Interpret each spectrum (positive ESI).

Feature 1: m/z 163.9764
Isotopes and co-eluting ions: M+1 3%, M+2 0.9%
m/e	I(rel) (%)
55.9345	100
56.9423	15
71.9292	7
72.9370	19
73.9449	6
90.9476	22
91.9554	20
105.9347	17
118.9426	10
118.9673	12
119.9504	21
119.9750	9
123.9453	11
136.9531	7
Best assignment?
Reads as inorganic or metal-containing ion. It comes off at 53 s. Energy setting: 60.

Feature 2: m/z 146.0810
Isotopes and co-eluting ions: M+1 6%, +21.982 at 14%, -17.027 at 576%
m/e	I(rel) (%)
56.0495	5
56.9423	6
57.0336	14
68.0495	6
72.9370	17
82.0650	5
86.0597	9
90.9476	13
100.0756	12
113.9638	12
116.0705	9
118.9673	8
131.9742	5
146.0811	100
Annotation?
Ion formula probably C6H12NO3+. It comes off at 53 s. Energy setting: 60.

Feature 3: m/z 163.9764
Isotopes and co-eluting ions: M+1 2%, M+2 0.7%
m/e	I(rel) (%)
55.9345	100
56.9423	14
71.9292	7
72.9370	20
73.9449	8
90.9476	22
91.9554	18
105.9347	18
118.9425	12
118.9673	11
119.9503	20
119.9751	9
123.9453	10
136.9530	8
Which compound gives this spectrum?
Reads as inorganic or metal-containing ion. It comes off at 61 s. Energy setting: 60.

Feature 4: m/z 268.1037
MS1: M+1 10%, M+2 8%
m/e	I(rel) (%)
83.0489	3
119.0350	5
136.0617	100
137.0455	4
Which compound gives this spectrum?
Likely Adenosine, Nc1ncnc2c1ncn2C1OC(CO)C(O)C1O (C10H13N5O4, [M+H]+). Class: Purine nucleosides. It comes off at 62 s. Energy setting: 60.
Candidates for C10H13N5O4 [M+H]+, with the chance of each: Adenosine, Nc1ncnc2c1ncn2C1OC(CO)C(O)C1O: 0.84; other: 0.16
Peaks: 119.0350 C5H3N4+ (loss of C5H11NO4); 136.0617 C5H6N5+ protonated adenine

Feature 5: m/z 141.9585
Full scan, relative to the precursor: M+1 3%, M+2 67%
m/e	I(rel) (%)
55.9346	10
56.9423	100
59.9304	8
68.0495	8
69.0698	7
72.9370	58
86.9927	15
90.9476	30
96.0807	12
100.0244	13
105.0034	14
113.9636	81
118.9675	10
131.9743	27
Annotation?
Reads as inorganic or metal-containing ion. It comes off at 61 s. Energy setting: 60.

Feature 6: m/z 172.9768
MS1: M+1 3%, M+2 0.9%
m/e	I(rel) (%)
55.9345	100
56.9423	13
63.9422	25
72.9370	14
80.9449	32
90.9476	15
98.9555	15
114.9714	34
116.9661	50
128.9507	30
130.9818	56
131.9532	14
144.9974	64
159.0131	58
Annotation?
Reads as inorganic or metal-containing ion. It comes off at 54 s. Energy setting: 60.

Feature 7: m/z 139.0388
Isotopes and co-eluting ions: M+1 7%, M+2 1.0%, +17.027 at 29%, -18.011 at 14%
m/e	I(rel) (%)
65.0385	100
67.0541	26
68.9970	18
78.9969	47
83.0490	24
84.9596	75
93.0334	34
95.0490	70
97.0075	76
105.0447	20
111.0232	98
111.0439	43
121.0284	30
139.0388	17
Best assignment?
Ion formula probably C7H7O3+. May be an in-source fragment. It comes off at 58 s. Energy setting: 60.

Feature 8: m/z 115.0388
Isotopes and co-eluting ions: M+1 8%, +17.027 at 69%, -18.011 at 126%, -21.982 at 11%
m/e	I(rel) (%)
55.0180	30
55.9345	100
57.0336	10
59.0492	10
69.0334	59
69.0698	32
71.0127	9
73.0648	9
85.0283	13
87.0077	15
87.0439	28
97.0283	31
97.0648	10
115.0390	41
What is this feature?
Ion C5H7O3+, likely [M+H]+ of C5H6O3; structure open. It comes off at 56 s. Energy setting: 60.
Candidates for C5H6O3 [M+H]+, with the chance of each: CC1=C(O)C(=O)CO1: 0.06; 1,4-dioxepin-6-one, O=C1COC=COC1: 0.04; methyl 2-oxobut-3-enoate, C=CC(=O)C(=O)OC: 0.03; other: 0.87
Peaks: 55.0180 C3H3O+ (loss of C2H4O2); 57.0336 C3H5O+ (loss of C2H2O2); 59.0492 C3H7O+ (loss of C2O2); 69.0334 C4H5O+ (loss of CH2O2); 71.0127 C3H3O2+ (loss of C2H4O); 85.0283 C4H5O2+ (loss of CH2O); 87.0077 C3H3O3+ (loss of C2H4); 87.0439 C4H7O2+ (loss of CO); 97.0283 C5H5O2+ (loss of H2O); 115.0390 C5H7O3+ precursor

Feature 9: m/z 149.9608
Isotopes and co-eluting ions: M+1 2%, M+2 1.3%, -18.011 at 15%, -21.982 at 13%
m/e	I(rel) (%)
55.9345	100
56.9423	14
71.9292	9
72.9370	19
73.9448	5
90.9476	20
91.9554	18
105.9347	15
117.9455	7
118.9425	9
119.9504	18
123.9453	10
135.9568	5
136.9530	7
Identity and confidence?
Reads as inorganic or metal-containing ion. It comes off at 54 s. Energy setting: 60.

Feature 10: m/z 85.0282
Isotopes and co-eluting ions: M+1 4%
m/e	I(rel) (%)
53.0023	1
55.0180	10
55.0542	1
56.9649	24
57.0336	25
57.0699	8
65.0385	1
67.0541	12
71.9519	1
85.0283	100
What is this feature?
Ion C4H5O2+, likely [M+H]+ of C4H4O2; structure open. It comes off at 48 s. Energy setting: 60.

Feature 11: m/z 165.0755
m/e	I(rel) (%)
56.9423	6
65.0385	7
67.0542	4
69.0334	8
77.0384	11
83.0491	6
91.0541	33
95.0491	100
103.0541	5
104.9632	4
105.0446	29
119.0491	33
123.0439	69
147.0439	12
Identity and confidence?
Ion C6H13O5+, likely [M+H]+ of C6H12O5; structure open. Much of the strong signal is not assigned to this ion. The spectrum may be mixed. It comes off at 48 s. Energy setting: 60.

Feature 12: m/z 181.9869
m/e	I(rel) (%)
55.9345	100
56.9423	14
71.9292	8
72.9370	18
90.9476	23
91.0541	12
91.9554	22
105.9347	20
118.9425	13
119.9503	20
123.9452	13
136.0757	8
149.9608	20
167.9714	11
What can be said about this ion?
Reads as inorganic or metal-containing ion. The spectrum may be mixed. It comes off at 54 s. Energy setting: 60.

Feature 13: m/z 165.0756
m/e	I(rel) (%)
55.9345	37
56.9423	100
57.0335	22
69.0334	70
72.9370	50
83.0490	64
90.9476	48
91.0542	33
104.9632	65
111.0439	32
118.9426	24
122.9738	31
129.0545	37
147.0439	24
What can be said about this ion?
Ion C6H13O5+, likely [M+H]+ of C6H12O5; structure open. Much of the strong signal is not assigned to this ion. The spectrum may be mixed. It comes off at 57 s. Energy setting: 60.

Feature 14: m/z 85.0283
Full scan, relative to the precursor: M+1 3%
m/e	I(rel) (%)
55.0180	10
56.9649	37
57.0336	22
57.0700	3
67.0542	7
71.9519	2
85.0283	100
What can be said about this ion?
Ion C4H5O2+, likely [M+H]+ of C4H4O2; structure open. It comes off at 57 s. Energy setting: 60.

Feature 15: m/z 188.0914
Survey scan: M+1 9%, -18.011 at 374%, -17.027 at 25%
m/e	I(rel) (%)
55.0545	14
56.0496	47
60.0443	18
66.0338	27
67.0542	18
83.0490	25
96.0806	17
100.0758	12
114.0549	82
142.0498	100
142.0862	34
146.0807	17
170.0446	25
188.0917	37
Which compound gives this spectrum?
Ion C8H14NO4+, likely [M+H]+ of C8H13NO4; structure open. It comes off at 46 s. Energy setting: 60.
Peaks: 55.0545 C4H7+ (loss of C4H7NO4); 56.0496 C3H6N+ (loss of C5H8O4); 60.0443 C2H6NO+ (loss of C6H8O3); 66.0338 C4H4N+ (loss of C4H10O4); 67.0542 C5H7+ (loss of C3H7NO4); 83.0490 C5H7O+ (loss of C3H7NO3); 96.0806 C6H10N+ (loss of C2H4O4); 100.0758 C5H10NO+ (loss of C3H4O3); 114.0549 C5H8NO2+ (loss of C3H6O2); 142.0498 C6H8NO3+ (loss of C2H6O); 142.0862 C7H12NO2+ (loss of CH2O2); 146.0807 C6H12NO3+ (loss of C2H2O); 188.0917 C8H14NO4+ precursor

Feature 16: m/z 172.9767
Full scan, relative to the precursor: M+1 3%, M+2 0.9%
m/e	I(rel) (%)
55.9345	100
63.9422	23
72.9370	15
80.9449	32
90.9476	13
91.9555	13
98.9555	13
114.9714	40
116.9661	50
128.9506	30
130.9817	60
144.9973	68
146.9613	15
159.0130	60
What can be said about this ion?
Reads as inorganic or metal-containing ion. It comes off at 45 s. Energy setting: 60.

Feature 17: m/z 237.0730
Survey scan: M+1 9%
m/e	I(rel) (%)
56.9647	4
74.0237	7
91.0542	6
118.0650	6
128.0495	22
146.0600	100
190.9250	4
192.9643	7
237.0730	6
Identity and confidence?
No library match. No formula scored well. Low-mass fragments fit 128.0495 C9H6N+, 118.0650 C8H8N+, 91.0542 C7H7+, 74.0237 C2H4NO2+. It comes off at 52 s. Energy setting: 60.

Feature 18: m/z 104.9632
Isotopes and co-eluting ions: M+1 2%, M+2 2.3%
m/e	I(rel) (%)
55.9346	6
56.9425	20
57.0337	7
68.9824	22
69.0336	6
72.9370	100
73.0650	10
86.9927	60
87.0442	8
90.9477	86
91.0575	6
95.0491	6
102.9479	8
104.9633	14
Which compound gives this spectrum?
Reads as inorganic or metal-containing ion. It comes off at 54 s. Energy setting: 60.

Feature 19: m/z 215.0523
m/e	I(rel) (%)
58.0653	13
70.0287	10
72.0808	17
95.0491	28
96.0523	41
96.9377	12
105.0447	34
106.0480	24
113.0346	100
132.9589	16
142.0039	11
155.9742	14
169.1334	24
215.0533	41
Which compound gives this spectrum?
The ion is C7H12NaO6+. Another ion of the same compound would help confirm this. Much of the strong signal is not assigned to this ion. The spectrum may be mixed. It comes off at 54 s. Energy setting: 60.

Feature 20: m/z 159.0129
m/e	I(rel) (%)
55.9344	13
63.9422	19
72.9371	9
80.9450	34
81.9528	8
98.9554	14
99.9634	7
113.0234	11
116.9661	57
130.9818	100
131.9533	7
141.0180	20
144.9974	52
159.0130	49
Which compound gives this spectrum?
Reads as inorganic or metal-containing ion. The spectrum may be mixed. It comes off at 54 s. Energy setting: 60.

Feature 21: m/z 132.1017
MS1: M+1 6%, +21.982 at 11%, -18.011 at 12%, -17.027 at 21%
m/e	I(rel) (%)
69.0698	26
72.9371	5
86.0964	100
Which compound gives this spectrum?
Tentatively Isoleucine, CCC(C)C(N)C(=O)O or a related isomer (C6H13NO2, [M+H]+). Class: Carboxylic acids and derivatives. It comes off at 55 s. Energy setting: 60.
Candidates for C6H13NO2 [M+H]+, with the chance of each: Isoleucine, CCC(C)C(N)C(=O)O: 0.60; Leucine, CC(C)CC(N)C(=O)O: 0.06; other: 0.34
Peaks: 69.0698 C5H9+ (loss of CH5NO2); 86.0964 C5H12N+ (loss of CH2O2)

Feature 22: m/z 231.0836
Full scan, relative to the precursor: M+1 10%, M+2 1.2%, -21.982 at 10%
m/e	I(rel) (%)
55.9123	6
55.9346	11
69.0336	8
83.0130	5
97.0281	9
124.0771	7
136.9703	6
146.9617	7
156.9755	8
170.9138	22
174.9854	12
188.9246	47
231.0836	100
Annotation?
The ion is C8H16NaO6+. Another ion of the same compound would help confirm this. It comes off at 50 s. Energy setting: 60.

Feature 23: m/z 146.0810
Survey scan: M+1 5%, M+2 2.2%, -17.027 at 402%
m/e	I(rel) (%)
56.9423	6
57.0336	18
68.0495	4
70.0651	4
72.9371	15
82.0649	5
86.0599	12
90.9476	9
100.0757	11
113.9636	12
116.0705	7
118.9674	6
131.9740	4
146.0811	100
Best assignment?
Ion formula probably C6H12NO3+. It comes off at 62 s. Energy setting: 60.

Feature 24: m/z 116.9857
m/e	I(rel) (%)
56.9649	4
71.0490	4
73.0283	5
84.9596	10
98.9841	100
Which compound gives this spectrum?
Reads as inorganic or metal-containing ion. The spectrum may be mixed. It comes off at 50 s. Energy setting: 60.

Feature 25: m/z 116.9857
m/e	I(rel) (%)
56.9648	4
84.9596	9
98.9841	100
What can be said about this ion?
Reads as inorganic or metal-containing ion. The spectrum may be mixed. It comes off at 58 s. Energy setting: 60.

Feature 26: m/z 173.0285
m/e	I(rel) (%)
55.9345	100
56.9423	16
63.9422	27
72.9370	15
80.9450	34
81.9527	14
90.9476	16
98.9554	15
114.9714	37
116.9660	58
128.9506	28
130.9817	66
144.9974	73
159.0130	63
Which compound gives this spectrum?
Reads as inorganic or metal-containing ion. The spectrum may be mixed. It comes off at 55 s. Energy setting: 60.

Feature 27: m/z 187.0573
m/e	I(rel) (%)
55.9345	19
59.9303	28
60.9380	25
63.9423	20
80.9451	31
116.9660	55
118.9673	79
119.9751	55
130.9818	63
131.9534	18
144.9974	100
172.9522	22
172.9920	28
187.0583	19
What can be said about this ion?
The ion is C6H12NaO5+. Another ion of the same compound would help confirm this. Much of the strong signal is not assigned to this ion. The spectrum may be mixed. It comes off at 61 s. Energy setting: 60.

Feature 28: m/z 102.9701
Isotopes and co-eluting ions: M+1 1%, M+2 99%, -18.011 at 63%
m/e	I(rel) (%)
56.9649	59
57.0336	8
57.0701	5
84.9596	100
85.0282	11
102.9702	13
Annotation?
Reads as inorganic or metal-containing ion. This scan alone may not settle the call. It comes off at 55 s. Energy setting: 60.

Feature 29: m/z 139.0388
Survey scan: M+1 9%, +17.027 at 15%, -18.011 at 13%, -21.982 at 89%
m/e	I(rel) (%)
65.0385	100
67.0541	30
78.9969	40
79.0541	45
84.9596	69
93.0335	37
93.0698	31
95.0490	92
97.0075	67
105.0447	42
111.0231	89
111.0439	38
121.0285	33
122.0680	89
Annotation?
Ion formula probably C7H7O3+. May be an in-source fragment. Much of the strong signal is not assigned to this ion. It comes off at 49 s. Energy setting: 60.

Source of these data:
Instrument: Thermo Q Exactive Orbitrap
Method: positive mode
Run type: pooled QC
Run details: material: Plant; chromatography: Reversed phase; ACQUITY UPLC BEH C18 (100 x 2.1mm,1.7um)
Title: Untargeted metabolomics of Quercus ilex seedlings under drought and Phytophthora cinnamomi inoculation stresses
